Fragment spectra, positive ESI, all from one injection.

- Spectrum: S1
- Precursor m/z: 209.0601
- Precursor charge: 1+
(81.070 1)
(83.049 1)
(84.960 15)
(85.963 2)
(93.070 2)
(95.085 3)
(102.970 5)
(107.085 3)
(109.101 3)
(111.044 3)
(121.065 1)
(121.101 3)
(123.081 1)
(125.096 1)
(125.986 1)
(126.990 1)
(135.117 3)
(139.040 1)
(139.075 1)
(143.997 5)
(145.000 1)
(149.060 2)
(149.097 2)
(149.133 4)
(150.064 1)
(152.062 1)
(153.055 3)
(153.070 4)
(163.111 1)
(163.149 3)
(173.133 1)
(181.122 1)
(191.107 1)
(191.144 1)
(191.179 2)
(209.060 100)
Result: Likely calcium adduct ion: CaC8H13N2O2+. Confidence 0.51. Eluted at 4.6 min.

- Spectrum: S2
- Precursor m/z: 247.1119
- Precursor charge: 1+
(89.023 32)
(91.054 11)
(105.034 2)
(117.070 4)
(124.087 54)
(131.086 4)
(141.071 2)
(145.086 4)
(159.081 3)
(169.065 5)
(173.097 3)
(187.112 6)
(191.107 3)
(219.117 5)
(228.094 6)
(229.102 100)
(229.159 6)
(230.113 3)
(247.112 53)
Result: Likely formula C18H14O ([M+H]+, ion C18H15O+). Confidence 0.83. Eluted at 4.5 min.
Annotated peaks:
- m/z 91.054 C7H7+
- m/z 169.065 C12H9O+
- m/z 219.117 C17H15+
- m/z 229.102 C18H13+
- m/z 247.112 precursor

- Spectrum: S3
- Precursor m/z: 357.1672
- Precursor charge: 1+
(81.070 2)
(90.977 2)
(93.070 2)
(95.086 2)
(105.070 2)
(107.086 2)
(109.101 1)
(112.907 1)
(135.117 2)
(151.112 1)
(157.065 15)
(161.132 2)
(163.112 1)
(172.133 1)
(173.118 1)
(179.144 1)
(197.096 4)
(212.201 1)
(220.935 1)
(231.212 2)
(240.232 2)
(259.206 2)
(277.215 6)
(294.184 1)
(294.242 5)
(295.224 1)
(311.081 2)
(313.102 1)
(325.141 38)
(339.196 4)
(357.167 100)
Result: Best ion formula, uncertain: C19H26NaO5+. Confidence 0.72. Eluted at 4.5 min.
Annotated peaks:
- m/z 81.070 C6H9+
- m/z 93.070 C7H9+
- m/z 95.086 C7H11+
- m/z 135.117 C10H15+
- m/z 157.065 C11H9O+
- m/z 161.132 C12H17+
- m/z 197.096 C14H13O+
- m/z 325.141 C18H22NaO4+
- m/z 357.167 precursor

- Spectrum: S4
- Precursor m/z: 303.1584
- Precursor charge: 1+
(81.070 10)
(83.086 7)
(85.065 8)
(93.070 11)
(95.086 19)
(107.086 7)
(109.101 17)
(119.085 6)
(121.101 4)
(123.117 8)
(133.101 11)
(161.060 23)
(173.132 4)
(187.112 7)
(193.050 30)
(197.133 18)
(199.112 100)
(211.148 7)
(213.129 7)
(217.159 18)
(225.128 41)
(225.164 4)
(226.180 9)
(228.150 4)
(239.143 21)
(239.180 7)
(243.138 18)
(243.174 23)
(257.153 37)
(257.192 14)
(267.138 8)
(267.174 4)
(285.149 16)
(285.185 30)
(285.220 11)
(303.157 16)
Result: Best ion formula, uncertain: C18H23O4+. Confidence 0.87. Eluted at 4.5 min.
Annotated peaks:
- m/z 81.070 C6H9+
- m/z 83.086 C6H11+
- m/z 85.065 C5H9O+
- m/z 93.070 C7H9+
- m/z 95.086 C7H11+
- m/z 107.086 C8H11+
- m/z 109.101 C8H13+
- m/z 119.085 C9H11+
- m/z 121.101 C9H13+
- m/z 123.117 C9H15+
- m/z 133.101 C10H13+
- m/z 161.060 C10H9O2+
- m/z 187.112 C13H15O+
- m/z 193.050 C10H9O4+
- m/z 197.133 C15H17+
- m/z 199.112 C14H15O+
- m/z 211.148 C16H19+
- m/z 213.129 C15H17O+
- m/z 217.159 C15H21O+
- m/z 225.128 C16H17O+
- m/z 225.164 C17H21+
- m/z 239.143 C17H19O+
- m/z 243.138 C16H19O2+
- m/z 257.153 C17H21O2+
- m/z 267.138 C18H19O2+
- m/z 285.149 C18H21O3+
- m/z 303.157 precursor

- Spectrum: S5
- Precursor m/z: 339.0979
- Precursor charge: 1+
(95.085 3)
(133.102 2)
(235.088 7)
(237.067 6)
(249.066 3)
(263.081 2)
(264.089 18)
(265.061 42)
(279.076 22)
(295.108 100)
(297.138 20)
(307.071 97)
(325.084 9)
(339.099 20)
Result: Best ion formula, uncertain: C18H15N2O5+. Confidence 0.68. Eluted at 4.4 min.
Annotated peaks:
- m/z 235.088 C15H11N2O+
- m/z 237.067 C14H9N2O2+
- m/z 264.089 C16H12N2O2+•
- m/z 265.061 C15H9N2O3+
- m/z 279.076 C16H11N2O3+
- m/z 295.108 C17H15N2O3+
- m/z 307.071 C17H11N2O4+
- m/z 325.084 C17H13N2O5+
- m/z 339.099 precursor

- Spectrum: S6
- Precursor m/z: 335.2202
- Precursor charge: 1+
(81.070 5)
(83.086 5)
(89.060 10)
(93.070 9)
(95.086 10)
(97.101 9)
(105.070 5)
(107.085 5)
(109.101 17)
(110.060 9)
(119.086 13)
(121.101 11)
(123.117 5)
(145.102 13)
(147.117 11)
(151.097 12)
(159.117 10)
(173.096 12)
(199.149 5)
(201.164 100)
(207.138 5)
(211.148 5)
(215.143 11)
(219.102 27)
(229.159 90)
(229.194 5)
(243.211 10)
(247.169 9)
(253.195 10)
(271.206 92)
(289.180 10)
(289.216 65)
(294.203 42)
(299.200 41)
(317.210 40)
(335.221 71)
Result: Likely formula C20H30O4 ([M+H]+, ion C20H31O4+). Confidence 0.89. Eluted at 4.4 min.
Annotated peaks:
- m/z 81.070 C6H9+
- m/z 83.086 C6H11+
- m/z 93.070 C7H9+
- m/z 95.086 C7H11+
- m/z 97.101 C7H13+
- m/z 105.070 C8H9+
- m/z 107.085 C8H11+
- m/z 109.101 C8H13+
- m/z 119.086 C9H11+
- m/z 121.101 C9H13+
- m/z 123.117 C9H15+
- m/z 145.102 C11H13+
- m/z 147.117 C11H15+
- m/z 151.097 C6H15O4+
- m/z 159.117 C12H15+
- m/z 173.096 C12H13O+
- m/z 199.149 C15H19+
- m/z 201.164 C15H21+
- m/z 207.138 C13H19O2+
- m/z 215.143 C15H19O+
- m/z 219.102 C13H15O3+
- m/z 229.159 C16H21O+
- m/z 229.194 C17H25+
- m/z 243.211 C18H27+
- m/z 247.169 C16H23O2+
- m/z 253.195 C19H25+
- m/z 271.206 C19H27O+
- m/z 289.180 C18H25O3+
- m/z 289.216 C19H29O2+
- m/z 299.200 C20H27O2+
- m/z 317.210 C20H29O3+
- m/z 335.221 precursor

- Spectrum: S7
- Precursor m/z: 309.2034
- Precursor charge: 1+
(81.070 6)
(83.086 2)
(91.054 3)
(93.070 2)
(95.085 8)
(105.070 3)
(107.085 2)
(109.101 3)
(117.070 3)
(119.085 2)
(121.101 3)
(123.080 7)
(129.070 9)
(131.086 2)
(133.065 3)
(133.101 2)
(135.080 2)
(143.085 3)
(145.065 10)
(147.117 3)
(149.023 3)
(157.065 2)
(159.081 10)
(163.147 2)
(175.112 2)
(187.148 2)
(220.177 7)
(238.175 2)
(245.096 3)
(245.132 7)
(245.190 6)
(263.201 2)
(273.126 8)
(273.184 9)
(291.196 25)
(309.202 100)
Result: Best ion formula, uncertain: C16H30NaO4+. A better scan would help confirm this. Eluted at 4.3 min.

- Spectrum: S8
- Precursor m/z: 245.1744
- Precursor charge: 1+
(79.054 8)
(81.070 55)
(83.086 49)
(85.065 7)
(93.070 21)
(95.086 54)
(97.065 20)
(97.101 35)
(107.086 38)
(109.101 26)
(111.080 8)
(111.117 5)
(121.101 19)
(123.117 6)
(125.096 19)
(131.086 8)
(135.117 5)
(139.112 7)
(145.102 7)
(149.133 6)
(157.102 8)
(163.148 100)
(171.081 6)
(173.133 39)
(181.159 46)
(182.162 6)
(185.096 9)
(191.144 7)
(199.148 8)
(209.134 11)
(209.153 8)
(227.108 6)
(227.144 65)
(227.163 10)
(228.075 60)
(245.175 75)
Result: [M+H]+ of C13H24O4; a weak lead is Brassylic acid, O=C(O)CCCCCCCCCCCC(=O)O or something close to it. Class: Fatty Acyls. Confidence 0.60. Eluted at 4.3 min.
Ranked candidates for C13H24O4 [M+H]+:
- Brassylic acid, O=C(O)CCCCCCCCCCCC(=O)O (60%)
- not listed (40%)
Annotated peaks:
- m/z 79.054 C6H7+
- m/z 81.070 C6H9+
- m/z 83.086 C6H11+
- m/z 85.065 C5H9O+
- m/z 93.070 C7H9+
- m/z 95.086 C7H11+
- m/z 97.065 C6H9O+
- m/z 97.101 C7H13+
- m/z 107.086 C8H11+
- m/z 109.101 C8H13+
- m/z 111.080 C7H11O+
- m/z 111.117 C8H15+
- m/z 121.101 C9H13+
- m/z 123.117 C9H15+
- m/z 125.096 C8H13O+
- m/z 131.086 C10H11+
- m/z 135.117 C10H15+
- m/z 139.112 C9H15O+
- m/z 145.102 C11H13+
- m/z 149.133 C11H17+
- m/z 157.102 C12H13+
- m/z 163.148 C12H19+
- m/z 173.133 C13H17+
- m/z 181.159 C12H21O+
- m/z 191.144 C13H19O+
- m/z 209.153 C13H21O2+
- m/z 227.163 C13H23O3+
- m/z 245.175 precursor

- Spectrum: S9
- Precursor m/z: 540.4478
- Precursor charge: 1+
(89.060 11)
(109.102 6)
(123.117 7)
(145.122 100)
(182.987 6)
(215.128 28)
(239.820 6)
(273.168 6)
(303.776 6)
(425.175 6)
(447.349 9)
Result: Fragments with one fitting formula: 123.117 C9H15+, 109.102 C8H13+, 89.060 C4H9O2+. Eluted at 4.5 min.

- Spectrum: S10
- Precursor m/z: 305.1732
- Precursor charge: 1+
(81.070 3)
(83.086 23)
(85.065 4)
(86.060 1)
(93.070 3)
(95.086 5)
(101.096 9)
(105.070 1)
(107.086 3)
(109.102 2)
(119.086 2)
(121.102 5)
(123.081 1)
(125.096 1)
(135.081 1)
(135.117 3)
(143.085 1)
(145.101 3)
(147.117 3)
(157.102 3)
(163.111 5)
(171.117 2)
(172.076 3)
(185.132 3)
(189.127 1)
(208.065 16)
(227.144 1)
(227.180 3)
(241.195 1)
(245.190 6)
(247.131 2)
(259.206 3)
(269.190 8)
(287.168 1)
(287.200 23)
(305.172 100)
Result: Fragments with one fitting formula: 171.117 C13H15+, 147.117 C11H15+, 145.101 C11H13+, 143.085 C11H11+, 135.117 C10H15+, 135.081 C9H11O+, 123.081 C8H11O+, 121.102 C9H13+, 119.086 C9H11+, 109.102 C8H13+, 107.086 C8H11+, 105.070 C8H9+, 101.096 C6H13O+, 95.086 C7H11+, 93.070 C7H9+, 86.060 C4H8NO+, 85.065 C5H9O+, 83.086 C6H11+, 81.070 C6H9+. Eluted at 4.3 min.

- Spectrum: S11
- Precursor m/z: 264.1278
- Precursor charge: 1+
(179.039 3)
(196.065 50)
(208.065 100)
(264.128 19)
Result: [M+H]+ of C12H17N5S; a weak lead is CSc1nc(NCC=C(C)C)c2ncn(C)c2n1 or something close to it. Class: Imidazopyrimidines. Confidence 0.51. Eluted at 4.3 min.
Ranked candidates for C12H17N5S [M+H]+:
- CSc1nc(NCC=C(C)C)c2ncn(C)c2n1 (42%)
- CSc1nc(NCC=C(C)C)c2c(ncn2C)n1 (9%)
- CSc1nc(NCC=C(C)C)c2n[nH]c(C)c2n1 (3%)
- not listed (46%)
Annotated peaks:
- m/z 196.065 C7H10N5S+
- m/z 208.065 C8H10N5S+
- m/z 264.128 precursor

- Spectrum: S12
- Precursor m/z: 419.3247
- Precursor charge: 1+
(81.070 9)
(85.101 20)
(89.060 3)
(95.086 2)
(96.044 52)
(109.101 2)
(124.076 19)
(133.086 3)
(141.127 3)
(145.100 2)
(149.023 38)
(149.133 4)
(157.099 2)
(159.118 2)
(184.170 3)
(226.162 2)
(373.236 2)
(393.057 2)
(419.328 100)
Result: Fragments with one fitting formula: 149.133 C11H17+, 133.086 C6H13O3+, 89.060 C4H9O2+, 85.101 C6H13+, 81.070 C6H9+. Eluted at 4.5 min.

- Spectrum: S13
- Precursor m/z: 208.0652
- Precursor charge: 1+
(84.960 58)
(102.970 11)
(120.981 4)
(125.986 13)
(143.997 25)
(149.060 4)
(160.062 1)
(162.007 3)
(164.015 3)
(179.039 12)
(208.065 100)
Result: Likely calcium adduct ion: CaC9H14NO2+. Confidence 0.61. Eluted at 4.3 min.

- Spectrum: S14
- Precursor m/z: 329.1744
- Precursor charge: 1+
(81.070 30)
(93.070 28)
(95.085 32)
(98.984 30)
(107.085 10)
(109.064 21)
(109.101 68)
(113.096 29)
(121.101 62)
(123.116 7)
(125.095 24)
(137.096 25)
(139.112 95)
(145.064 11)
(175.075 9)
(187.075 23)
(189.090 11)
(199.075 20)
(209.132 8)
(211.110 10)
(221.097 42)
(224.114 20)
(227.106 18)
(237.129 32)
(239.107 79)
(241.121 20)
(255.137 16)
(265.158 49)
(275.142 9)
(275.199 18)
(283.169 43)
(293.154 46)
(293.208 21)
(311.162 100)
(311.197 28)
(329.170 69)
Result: Ion formula C20H25O4+; adduct and structure open. Confidence 0.97. Eluted at 4.5 min.
Annotated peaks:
- m/z 81.070 C6H9+
- m/z 93.070 C7H9+
- m/z 95.085 C7H11+
- m/z 107.085 C8H11+
- m/z 109.064 C7H9O+
- m/z 109.101 C8H13+
- m/z 113.096 C7H13O+
- m/z 121.101 C9H13+
- m/z 123.116 C9H15+
- m/z 125.095 C8H13O+
- m/z 137.096 C9H13O+
- m/z 139.112 C9H15O+
- m/z 145.064 C10H9O+
- m/z 175.075 C11H11O2+
- m/z 187.075 C12H11O2+
- m/z 189.090 C12H13O2+
- m/z 199.075 C13H11O2+
- m/z 209.132 C16H17+
- m/z 239.107 C16H15O2+
- m/z 255.137 C17H19O2+
- m/z 265.158 C19H21O+
- m/z 275.142 C20H19O+
- m/z 283.169 C19H23O2+
- m/z 293.154 C20H21O2+

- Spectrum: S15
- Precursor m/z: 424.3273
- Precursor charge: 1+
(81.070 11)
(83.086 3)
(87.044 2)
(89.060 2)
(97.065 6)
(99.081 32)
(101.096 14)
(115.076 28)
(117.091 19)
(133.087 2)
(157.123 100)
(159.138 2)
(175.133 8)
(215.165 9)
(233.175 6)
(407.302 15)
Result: Tentatively C=CCOCC(C)OCC(C)OCC(C)OCC(C)OCC(C)OCC(C)O (C21H42O7, [M+NH4]+). Class: Organooxygen compounds. Confidence 0.63. Eluted at 4.5 min.
Ranked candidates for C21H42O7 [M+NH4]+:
- C=CCOCC(C)OCC(C)OCC(C)OCC(C)OCC(C)OCC(C)O (63%)
- not listed (37%)
Annotated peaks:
- m/z 81.070 C6H9+
- m/z 97.065 C6H9O+
- m/z 99.081 C6H11O+
- m/z 101.096 C6H13O+
- m/z 115.076 C6H11O2+
- m/z 117.091 C6H13O2+
- m/z 157.123 C9H17O2+
- m/z 175.133 C9H19O3+
- m/z 215.165 C12H23O3+
- m/z 233.175 C12H25O4+
- m/z 407.302 C21H43O7+

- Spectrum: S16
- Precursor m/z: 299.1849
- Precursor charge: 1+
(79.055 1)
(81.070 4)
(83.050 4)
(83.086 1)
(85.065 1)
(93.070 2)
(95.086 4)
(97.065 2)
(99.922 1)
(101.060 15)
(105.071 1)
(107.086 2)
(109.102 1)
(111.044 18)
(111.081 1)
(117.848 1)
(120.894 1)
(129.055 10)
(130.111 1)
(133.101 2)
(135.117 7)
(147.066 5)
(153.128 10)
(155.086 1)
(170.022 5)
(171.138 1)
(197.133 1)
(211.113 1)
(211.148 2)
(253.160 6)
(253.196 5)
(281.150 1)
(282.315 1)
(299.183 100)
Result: Candidate ion formulas, none certain: C16H27O5+ 0.53. Under C16H27O5+: fragments: 211.113 C15H15O+, 197.133 C15H17+, 171.138 C10H19O2+, 155.086 C12H11+, 153.128 C10H17O+, 147.066 C6H11O4+, 135.117 C10H15+, 133.101 C10H13+, 129.055 C6H9O3+, 111.081 C7H11O+, 111.044 C6H7O2+, 109.102 C8H13+, 107.086 C8H11+, 105.071 C8H9+, 101.060 C5H9O2+, 97.065 C6H9O+, 95.086 C7H11+, 93.070 C7H9+, 85.065 C5H9O+, 83.086 C6H11+, 83.050 C5H7O+, 81.070 C6H9+, 79.055 C6H7+. Losses from the precursor: C6H10O4 to 153.128. Eluted at 4.3 min.

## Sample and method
Organism: Amycolatopsis
Mass spectrometer: Q-Exactive
Preparation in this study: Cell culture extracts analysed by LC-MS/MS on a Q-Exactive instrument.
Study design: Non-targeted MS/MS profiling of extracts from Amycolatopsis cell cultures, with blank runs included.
Method: Q-Exactive LC-MS/MS
Material: cell culture extract
Data set: Amycolatopsis Extracts
Repository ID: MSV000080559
